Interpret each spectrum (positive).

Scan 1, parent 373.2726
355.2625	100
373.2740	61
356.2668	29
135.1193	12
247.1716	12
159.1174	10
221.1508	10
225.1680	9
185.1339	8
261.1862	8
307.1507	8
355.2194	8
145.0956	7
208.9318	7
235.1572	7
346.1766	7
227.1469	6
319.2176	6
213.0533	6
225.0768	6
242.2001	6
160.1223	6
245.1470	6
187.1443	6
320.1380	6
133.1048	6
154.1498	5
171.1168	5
Best ion formula, uncertain: C24H37O3+. Likely class: Steroids and steroid derivatives. It comes off at 6.5 min.
Fragment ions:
  159.1174 C12H15+
  171.1168 C13H15+
  261.1862 C17H25O2+
  355.2625 C24H35O2+ (H2O lost)
  373.2740 C24H37O3+ precursor

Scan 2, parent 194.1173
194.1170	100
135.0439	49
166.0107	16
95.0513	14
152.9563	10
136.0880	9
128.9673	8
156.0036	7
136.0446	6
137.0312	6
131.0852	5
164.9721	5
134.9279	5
Best ion formula, uncertain: C11H16NO2+. It comes off at 6.5 min.

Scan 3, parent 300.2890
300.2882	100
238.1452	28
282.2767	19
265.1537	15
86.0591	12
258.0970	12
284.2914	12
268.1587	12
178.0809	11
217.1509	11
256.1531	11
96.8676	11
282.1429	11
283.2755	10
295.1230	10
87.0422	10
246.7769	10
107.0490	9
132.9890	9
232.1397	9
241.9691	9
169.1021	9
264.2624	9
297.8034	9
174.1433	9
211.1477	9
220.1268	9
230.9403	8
Best ion formula, uncertain: C18H38NO2+. Much of the strong signal is not assigned to this ion. It comes off at 6.6 min.

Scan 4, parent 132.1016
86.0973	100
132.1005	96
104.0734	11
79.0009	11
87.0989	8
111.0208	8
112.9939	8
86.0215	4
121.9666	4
Tentatively Leucine, CC(C)CC(N)C(=O)O or a related isomer (C6H13NO2, [M+H]+). Likely class: Carboxylic acids and derivatives. This scan alone may not settle the call. It comes off at 6.6 min.
Possible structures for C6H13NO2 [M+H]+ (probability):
  Leucine, CC(C)CC(N)C(=O)O, p=0.59
  Isoleucine, CCC(C)C(N)C(=O)O, p=0.05
  not listed, p=0.36
Fragment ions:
  86.0973 C5H12N+ (CH2O2 lost)
  132.1005 C6H14NO2+ precursor

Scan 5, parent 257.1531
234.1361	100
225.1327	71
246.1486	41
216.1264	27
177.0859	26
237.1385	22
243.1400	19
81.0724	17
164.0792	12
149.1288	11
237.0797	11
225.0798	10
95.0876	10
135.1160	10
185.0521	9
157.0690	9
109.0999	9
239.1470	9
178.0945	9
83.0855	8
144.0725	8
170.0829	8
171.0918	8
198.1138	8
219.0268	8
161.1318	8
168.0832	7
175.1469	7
Low-mass fragments fit 161.1318 C12H17+, 149.1288 C6H17N2O2+, 135.1160 C10H15+, 83.0855 C6H11+. It comes off at 6.7 min.

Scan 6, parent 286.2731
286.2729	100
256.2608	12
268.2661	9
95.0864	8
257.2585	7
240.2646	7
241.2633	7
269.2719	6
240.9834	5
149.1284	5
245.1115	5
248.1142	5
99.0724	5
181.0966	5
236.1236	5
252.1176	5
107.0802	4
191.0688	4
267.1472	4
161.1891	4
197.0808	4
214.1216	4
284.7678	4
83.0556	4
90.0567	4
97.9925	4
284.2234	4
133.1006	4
The ion is C17H36NO2+. This scan alone may not settle the call. It comes off at 6.8 min.

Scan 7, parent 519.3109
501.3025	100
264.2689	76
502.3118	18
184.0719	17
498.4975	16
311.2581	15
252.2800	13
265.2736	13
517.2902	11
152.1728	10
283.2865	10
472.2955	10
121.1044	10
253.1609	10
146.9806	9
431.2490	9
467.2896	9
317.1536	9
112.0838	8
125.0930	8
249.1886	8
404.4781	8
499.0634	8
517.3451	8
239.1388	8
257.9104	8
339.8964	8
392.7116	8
Best ion formula, uncertain: C33H43O5+. It comes off at 6.8 min.

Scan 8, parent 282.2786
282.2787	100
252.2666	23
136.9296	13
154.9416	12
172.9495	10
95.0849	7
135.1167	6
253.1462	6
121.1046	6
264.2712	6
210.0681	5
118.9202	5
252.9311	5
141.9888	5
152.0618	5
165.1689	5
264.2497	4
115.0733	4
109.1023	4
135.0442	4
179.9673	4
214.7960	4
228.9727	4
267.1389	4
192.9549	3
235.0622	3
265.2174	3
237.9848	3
Best ion formula, uncertain: C18H36NO+. It comes off at 6.9 min.

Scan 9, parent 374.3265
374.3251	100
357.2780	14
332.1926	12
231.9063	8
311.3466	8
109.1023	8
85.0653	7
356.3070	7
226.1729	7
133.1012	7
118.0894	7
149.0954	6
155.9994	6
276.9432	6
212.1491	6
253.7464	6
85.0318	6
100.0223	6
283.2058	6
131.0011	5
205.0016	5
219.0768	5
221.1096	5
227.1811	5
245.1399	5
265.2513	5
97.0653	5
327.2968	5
Best ion formula, uncertain: C21H44NO4+. This scan alone may not settle the call. It comes off at 7.0 min.

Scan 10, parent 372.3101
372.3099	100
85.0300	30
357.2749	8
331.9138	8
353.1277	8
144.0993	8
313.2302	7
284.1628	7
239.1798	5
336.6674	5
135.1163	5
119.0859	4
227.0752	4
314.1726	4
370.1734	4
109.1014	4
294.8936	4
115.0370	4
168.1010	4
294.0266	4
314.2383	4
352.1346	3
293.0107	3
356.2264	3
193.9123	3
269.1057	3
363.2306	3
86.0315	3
Best ion formula, uncertain: C21H42NO4+. It comes off at 7.0 min.

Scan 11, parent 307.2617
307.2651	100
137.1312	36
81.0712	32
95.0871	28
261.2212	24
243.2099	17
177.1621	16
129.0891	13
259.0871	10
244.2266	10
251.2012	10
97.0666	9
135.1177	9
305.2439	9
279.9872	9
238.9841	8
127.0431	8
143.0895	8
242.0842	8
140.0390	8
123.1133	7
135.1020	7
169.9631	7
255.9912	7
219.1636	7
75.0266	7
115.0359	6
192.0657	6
The ion is C20H35O2+. This scan alone may not settle the call. It comes off at 7.0 min.

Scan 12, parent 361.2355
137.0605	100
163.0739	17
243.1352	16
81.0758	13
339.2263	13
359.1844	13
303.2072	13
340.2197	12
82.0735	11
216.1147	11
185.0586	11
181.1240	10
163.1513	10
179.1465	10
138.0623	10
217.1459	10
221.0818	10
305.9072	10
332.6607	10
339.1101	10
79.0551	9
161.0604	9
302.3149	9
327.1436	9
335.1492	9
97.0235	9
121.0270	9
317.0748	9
Best ion formula, uncertain: C22H33O4+. This scan alone may not settle the call. It comes off at 7.1 min.

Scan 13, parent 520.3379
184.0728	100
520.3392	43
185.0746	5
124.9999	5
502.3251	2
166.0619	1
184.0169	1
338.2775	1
Likely the lipid LPC 18:2 (C26H50NO7P, [M+H]+). It comes off at 7.1 min.
Fragment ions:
  124.9999 C2H6O4P+
  184.0728 C5H15NO4P+
  520.3392 C26H51NO7P+ precursor

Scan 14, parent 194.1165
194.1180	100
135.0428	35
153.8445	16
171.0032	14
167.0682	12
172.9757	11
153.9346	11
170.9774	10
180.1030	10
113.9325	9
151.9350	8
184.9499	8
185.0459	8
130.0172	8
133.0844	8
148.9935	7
Best ion formula, uncertain: C11H16NO2+. This scan alone may not settle the call. It comes off at 7.1 min.

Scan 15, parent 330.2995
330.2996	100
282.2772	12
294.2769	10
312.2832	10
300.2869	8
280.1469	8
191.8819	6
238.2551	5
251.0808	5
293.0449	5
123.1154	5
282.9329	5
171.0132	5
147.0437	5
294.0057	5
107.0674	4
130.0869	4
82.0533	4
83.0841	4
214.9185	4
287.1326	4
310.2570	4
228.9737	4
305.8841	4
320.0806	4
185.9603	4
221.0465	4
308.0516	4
Best ion formula, uncertain: C19H40NO3+. It comes off at 7.1 min.

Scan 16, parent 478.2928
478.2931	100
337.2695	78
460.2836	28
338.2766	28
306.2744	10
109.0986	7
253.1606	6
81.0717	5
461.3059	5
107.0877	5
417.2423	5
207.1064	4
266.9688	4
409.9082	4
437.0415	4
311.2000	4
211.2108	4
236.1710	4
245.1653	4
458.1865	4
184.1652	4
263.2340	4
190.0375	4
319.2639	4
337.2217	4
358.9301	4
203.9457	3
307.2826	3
The ion is C23H45NO7P+. It comes off at 7.2 min.

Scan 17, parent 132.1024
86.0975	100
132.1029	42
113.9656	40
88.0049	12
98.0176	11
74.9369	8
Best ion formula, uncertain: C6H14NO2+. It comes off at 7.2 min.

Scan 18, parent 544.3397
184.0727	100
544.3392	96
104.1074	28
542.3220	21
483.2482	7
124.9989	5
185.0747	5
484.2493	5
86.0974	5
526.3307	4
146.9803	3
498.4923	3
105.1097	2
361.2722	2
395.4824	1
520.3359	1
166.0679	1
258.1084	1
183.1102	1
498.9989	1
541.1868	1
Likely the lipid LPC 20:4 (C28H50NO7P, [M+H]+). It comes off at 7.3 min.
Fragment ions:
  86.0974 C5H12N+
  104.1074 C5H14NO+
  124.9989 C2H6O4P+
  184.0727 C5H15NO4P+
  544.3392 C28H51NO7P+ precursor

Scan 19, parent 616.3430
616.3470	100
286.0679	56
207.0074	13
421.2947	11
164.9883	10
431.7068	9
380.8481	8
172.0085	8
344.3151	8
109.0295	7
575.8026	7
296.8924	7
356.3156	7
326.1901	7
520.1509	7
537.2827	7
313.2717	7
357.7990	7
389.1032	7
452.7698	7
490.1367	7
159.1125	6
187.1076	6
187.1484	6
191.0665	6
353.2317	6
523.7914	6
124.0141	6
Likely formula C27H54NO12P ([M+H]+, ion C27H55NO12P+). Likely class: Glycerophospholipids. This scan alone may not settle the call. It comes off at 7.3 min.
Possible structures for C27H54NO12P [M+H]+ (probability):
  CCCCCCCCCCCCCCCC(=O)OCC(O)COP(=O)(O)OCCNCC1(O)OCC(O)C(O)C1O, p=0.28
  CCCCCCCCCCCCCCCC(=O)OC(CO)COP(=O)(O)OCCNCC1(O)OCC(O)C(O)C1O, p=0.09
  not listed, p=0.63
Fragment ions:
  172.0085 C2H6NO8+
  187.1484 C14H19+
  286.0679 C8H17NO8P+
  326.1901 C24H24N+
  344.3151 C20H42NO3+
  356.3156 C21H42NO3+
  421.2947 C25H41O5+
  537.2827 C25H46O10P+ (C2H9NO2 lost)
  616.3470 C27H55NO12P+ precursor

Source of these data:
Species: Mus musculus
Mass spectrometer: maXis
Preparation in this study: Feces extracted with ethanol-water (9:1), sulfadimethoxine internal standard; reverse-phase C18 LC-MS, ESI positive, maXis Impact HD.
Treatment: high-fat diet
Time: 11 months
Strain: C57Bl/6
Health: NASH, obesity, HCC
Antibiotics: none
Extract: ethanol-water (9:1)
Method: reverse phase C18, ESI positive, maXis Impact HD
Genotype: wild type
Material: feces
Title: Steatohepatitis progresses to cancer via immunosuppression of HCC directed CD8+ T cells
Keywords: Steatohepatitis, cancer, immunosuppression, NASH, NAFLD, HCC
